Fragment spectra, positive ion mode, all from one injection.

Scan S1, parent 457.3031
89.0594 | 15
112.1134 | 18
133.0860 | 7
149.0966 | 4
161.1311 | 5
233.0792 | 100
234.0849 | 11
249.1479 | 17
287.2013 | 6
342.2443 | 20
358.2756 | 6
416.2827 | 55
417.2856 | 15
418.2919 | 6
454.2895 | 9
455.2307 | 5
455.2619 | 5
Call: The ion is C21H45O10+. A better scan would help confirm this. RT = 237 s

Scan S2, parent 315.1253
105.0340 | 37 [C7H5O+]
149.0604 | 100 [C9H9O2+]
150.0640 | 11
Call: Tentatively Diethylene glycol dibenzoate, O=C(OCCOCCOC(=O)c1ccccc1)c1ccccc1 (C18H18O5, [M+H]+). Confidence 0.56. RT = 237 s.
Ranked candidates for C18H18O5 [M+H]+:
- Diethylene glycol dibenzoate, O=C(OCCOCCOC(=O)c1ccccc1)c1ccccc1 56%
- other 44%

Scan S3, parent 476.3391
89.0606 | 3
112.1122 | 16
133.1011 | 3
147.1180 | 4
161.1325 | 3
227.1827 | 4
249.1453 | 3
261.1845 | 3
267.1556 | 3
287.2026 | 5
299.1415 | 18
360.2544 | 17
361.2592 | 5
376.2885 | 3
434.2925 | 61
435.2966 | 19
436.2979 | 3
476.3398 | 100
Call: Neutral losses: C3H6 to 434.2925. Tentative formulas, best first: C28H46NO5+, score 0.60. Under C28H46NO5+: fragments: 434.2925 C25H40NO5+, 360.2544 C22H34NO3+, 287.2026 C19H27O2+, 261.1845 C17H25O2+, 161.1325 C12H17+, 147.1180 C11H15+, 133.1011 C10H13+, 112.1122 C7H14N+. RT = 238 s

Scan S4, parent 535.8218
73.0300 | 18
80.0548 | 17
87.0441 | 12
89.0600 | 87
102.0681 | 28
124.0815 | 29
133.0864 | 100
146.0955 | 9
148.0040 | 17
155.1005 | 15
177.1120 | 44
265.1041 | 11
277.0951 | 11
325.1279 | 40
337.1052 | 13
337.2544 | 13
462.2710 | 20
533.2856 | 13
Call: Small ions: 89.0600 C4H9O2+, 87.0441 C4H7O2+. Commonly read as 89.0600 (polyethylene glycol unit), though other structures fit. RT = 239 s

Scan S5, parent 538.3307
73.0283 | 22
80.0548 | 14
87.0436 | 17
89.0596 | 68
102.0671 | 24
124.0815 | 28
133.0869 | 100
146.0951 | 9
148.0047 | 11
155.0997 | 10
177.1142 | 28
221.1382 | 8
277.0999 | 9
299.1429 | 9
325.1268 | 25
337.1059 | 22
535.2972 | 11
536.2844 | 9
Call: Small ions: 89.0596 C4H9O2+, 87.0436 C4H7O2+, 73.0283 C3H5O2+. Commonly read as 89.0596 (polyethylene glycol unit), though other structures fit. RT = 239 s

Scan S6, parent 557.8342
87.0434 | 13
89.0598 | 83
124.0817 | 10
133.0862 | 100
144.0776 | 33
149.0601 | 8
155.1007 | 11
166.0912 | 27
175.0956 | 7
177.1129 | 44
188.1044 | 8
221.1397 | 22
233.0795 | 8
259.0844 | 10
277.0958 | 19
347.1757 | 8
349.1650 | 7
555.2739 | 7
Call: Small ions: 89.0598 C4H9O2+, 87.0434 C4H7O2+. Commonly read as 89.0598 (polyethylene glycol unit), though other structures fit. RT = 240 s

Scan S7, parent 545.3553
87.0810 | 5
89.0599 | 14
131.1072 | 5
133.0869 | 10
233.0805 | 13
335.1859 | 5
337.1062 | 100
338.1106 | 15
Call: Best ion formula, uncertain: C25H53O12+. Another ion of the same compound would help confirm this. Much of the strong signal is not assigned to this ion. RT = 245 s

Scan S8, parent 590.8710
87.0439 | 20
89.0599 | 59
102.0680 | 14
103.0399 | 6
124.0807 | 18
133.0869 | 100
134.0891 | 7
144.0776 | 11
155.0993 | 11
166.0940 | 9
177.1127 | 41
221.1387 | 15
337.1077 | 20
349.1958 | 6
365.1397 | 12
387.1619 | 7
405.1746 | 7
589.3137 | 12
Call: Small ions: 89.0599 C4H9O2+, 87.0439 C4H7O2+. Commonly read as 89.0599 (polyethylene glycol unit), though other structures fit. RT = 245 s

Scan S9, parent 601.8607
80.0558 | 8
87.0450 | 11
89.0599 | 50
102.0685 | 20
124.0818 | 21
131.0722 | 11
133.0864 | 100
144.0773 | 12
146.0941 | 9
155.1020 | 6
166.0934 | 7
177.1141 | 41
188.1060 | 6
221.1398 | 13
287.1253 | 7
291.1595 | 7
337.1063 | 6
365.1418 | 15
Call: Small ions: 89.0599 C4H9O2+, 87.0450 C4H7O2+. Commonly read as 89.0599 (polyethylene glycol unit), though other structures fit. RT = 245 s

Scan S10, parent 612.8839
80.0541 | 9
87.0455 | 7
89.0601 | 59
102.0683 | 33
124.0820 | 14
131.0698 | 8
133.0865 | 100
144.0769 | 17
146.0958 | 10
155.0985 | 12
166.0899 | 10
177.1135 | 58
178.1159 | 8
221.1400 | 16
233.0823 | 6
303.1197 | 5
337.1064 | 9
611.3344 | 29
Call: Small ions: 89.0601 C4H9O2+. Commonly read as 89.0601 (polyethylene glycol unit), though other structures fit. RT = 246 s

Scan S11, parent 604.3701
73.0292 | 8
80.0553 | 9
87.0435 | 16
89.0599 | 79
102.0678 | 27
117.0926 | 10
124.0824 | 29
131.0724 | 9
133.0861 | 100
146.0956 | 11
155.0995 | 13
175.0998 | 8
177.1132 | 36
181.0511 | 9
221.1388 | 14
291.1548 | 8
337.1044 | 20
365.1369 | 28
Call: Small ions: 89.0599 C4H9O2+, 87.0435 C4H7O2+, 73.0292 C3H5O2+. Commonly read as 89.0599 (polyethylene glycol unit), though other structures fit. RT = 246 s

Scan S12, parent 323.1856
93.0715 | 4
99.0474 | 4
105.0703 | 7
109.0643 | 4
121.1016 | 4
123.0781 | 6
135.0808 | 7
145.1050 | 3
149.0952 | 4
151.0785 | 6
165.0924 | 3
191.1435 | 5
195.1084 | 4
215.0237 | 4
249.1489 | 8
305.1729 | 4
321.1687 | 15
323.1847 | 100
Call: Best ion formula, uncertain: C18H27O5+. RT = 247 s

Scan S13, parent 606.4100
87.0807 | 23 [C5H11O+]
89.0603 | 100 [C4H9O2+]
117.0915 | 14 [C6H13O2+]
131.1074 | 71 [C7H15O2+]
132.1104 | 9
133.0869 | 100 [C6H13O3+]
134.0900 | 9
161.1195 | 8
175.0970 | 8 [C8H15O4+]
175.1340 | 38 [C9H19O3+]
177.1143 | 60
221.1412 | 14
337.1061 | 8
365.1420 | 8
589.3857 | 29
590.3824 | 8
604.3342 | 6
606.4174 | 27
Call: Best ion formula, uncertain: C27H60NO13+. Class: Organooxygen compounds. A better scan would help confirm this. Confidence 0.87. RT = 248 s

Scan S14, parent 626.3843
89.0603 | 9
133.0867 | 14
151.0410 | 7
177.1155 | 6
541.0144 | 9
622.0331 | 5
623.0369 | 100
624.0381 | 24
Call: Small ions: 133.0867 C6H13O3+, 89.0603 C4H9O2+. RT = 249 s

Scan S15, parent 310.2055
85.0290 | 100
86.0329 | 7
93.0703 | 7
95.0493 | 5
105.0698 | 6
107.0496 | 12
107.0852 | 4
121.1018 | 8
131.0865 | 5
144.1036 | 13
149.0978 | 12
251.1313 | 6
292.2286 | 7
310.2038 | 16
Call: Small ions: 121.1018 C9H13+, 105.0698 C8H9+, 93.0703 C7H9+, 85.0290 C4H5O2+. Tentative formulas, best first: C14H32NO4S+, score 0.12. RT = 250 s

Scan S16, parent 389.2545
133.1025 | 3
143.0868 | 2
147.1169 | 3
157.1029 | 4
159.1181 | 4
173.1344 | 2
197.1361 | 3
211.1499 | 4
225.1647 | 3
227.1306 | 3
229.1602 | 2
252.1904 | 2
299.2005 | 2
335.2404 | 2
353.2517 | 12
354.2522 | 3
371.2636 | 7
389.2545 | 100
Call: Small ions: 159.1181 C12H15+, 147.1169 C11H15+, 143.0868 C11H11+, 133.1025 C10H13+. RT = 252 s

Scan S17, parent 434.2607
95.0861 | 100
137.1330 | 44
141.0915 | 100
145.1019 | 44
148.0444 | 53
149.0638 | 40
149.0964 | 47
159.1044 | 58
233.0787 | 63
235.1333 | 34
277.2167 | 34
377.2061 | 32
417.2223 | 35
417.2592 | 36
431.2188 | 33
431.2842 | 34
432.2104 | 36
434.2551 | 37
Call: Small ions: 145.1019 C11H13+, 137.1330 C10H17+, 95.0861 C7H11+. RT = 252 s

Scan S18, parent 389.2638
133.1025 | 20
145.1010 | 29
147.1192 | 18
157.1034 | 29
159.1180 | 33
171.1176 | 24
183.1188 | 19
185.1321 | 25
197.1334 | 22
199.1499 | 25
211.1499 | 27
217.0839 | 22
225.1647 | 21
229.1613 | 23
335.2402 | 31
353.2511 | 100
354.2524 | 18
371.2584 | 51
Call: Small ions: 171.1176 C13H15+, 159.1180 C12H15+, 145.1010 C11H13+, 133.1025 C10H13+. RT = 252 s

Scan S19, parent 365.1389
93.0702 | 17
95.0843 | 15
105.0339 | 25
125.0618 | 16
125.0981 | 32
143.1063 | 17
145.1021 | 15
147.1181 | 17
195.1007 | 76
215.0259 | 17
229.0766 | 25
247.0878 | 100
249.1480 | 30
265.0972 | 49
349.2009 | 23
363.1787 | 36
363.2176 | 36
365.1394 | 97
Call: Best ion formula, uncertain: C20H22NaO5+. A better scan would help confirm this. RT = 253 s

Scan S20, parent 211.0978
77.0391 | 5 [C6H5+ phenyl]
95.0494 | 12 [C6H7O+]
105.0342 | 100 [C7H5O+ benzoyl]
106.0382 | 6
149.0607 | 47 [C9H9O2+ from *CCOC(=O)c1ccccc1]
Call: Likely 2-(2-Hydroxyethoxy)ethyl benzoate, O=C(OCCOCCO)c1ccccc1 (C11H14O4, [M+H]+). Class: Benzene and substituted derivatives. Confidence 0.75. RT = 256 s.
Ranked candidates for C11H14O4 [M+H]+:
- 2-(2-Hydroxyethoxy)ethyl benzoate, O=C(OCCOCCO)c1ccccc1 75%
- other 25%

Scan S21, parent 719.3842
126.0556 | 31 [C6H8NO2+]
127.0588 | 4
138.0554 | 11 [C7H8NO2+]
168.0671 | 8
186.0780 | 6
204.0884 | 100 [C8H14NO5+]
205.0921 | 10
Call: Best ion formula, uncertain: C34H59N2O12S+. Confidence 0.50. RT = 258 s

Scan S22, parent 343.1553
105.0340 | 100 [C7H5O+]
106.0381 | 8
121.1024 | 9 [C9H13+]
123.0803 | 19 [C8H11O+]
123.1171 | 7 [C9H15+]
125.0973 | 10 [C8H13O+]
127.1130 | 10 [C8H15O+]
135.0810 | 6 [C9H11O+]
147.1185 | 7
149.0981 | 9
153.0909 | 6 [C9H13O2+]
155.1081 | 11
163.0766 | 95 [C10H11O2+]
164.0810 | 10
189.1298 | 10
193.1589 | 7
211.1717 | 13
293.2102 | 6
Call: C20H23O5+; most likely C20H22O5 as [M+H]+. No structure assigned. Confidence 0.80. RT = 258 s.
Ranked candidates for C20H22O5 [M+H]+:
- Di(propylene glycol) dibenzoate, CC(COCC(C)OC(=O)c1ccccc1)OC(=O)c1ccccc1 21%
- 3-(3-benzoyloxypropoxy)propyl benzoate, O=C(OCCCOCCCOC(=O)c1ccccc1)c1ccccc1 4%
- other 75%

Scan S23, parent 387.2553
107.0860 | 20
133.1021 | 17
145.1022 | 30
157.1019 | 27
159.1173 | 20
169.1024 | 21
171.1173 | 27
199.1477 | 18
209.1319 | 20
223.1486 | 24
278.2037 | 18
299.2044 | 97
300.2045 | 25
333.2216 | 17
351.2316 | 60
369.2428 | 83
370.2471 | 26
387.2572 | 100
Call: Neutral losses: H2O to 369.2428, 2 H2O to 351.2316, 3 H2O to 333.2216. Small ions: 171.1173 C13H15+, 169.1024 C13H13+, 159.1173 C12H15+, 157.1019 C12H13+, 145.1022 C11H13+, 133.1021 C10H13+, 107.0860 C8H11+. Tentative formulas, best first: C22H32FN4O+, score 0.09. RT = 259 s

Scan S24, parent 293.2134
81.0694 | 14 [C6H9+]
95.0841 | 14
97.0656 | 21 [C6H9O+]
105.0700 | 19 [C8H9+]
107.0867 | 18 [C8H11+]
121.0668 | 15
121.1010 | 15 [C9H13+]
125.0609 | 100 [C7H9O2+]
127.1121 | 22 [C8H15O+]
135.1175 | 20 [C10H15+]
145.1027 | 28
149.0965 | 22 [C10H13O+]
163.1128 | 35 [C11H15O+]
173.0963 | 22
191.1075 | 36 [C12H15O2+]
197.0113 | 17
209.1182 | 41 [C12H17O3+ (C6H12 lost)]
215.0222 | 16
Call: Best ion formula, uncertain: C18H29O3+. Confidence 0.74. RT = 260 s

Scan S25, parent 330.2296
105.0335 | 26 [C7H5O+]
125.0603 | 15 [C7H9O2+]
127.1124 | 6 [C8H15O+]
149.0607 | 100 [C9H9O2+]
150.0638 | 6
163.1129 | 6 [C11H15O+]
181.1231 | 6 [C11H17O2+]
191.1076 | 7
209.1184 | 34
210.1237 | 4
295.1929 | 4 [C17H27O4+ (H2O + NH3 lost)]
Call: C17H32NO5+; most likely C17H28O5 as [M+NH4]+. No structure assigned. A better scan would help confirm this. Confidence 0.75. RT = 261 s

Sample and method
Species: Homo sapiens
Acquired on: maXis
Preparation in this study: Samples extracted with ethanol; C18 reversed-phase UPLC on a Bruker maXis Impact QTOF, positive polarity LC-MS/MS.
Method: C18 RP-UPLC maXis Impact positive mode
Material: feces
Clinical group: healthy late preterm infant
